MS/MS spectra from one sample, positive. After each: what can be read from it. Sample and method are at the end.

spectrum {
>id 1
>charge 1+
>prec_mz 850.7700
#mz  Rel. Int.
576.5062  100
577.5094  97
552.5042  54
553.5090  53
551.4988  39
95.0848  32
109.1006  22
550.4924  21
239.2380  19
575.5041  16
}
Tentative composition C53H102NO6+. What was isolated is the M+2 isotope of that ion. It comes off at 27.6 min.

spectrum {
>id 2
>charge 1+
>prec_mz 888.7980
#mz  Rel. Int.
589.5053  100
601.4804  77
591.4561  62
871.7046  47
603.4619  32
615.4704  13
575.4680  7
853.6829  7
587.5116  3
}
Tentative composition C56H106NO6+. Much of the strong signal is not assigned to this ion. It comes off at 27.7 min.

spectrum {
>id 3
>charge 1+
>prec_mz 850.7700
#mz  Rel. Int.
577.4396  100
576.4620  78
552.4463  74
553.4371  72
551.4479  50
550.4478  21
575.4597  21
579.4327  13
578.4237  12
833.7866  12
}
Tentative composition C53H102NO6+. What was isolated is the M+2 isotope of that ion. It comes off at 27.6 min.

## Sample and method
Source: Homo sapiens
Instrument: LTQ Velos ETD
Method: LC-MS/MS lipidomics positive mode
Material: blood plasma
Clinical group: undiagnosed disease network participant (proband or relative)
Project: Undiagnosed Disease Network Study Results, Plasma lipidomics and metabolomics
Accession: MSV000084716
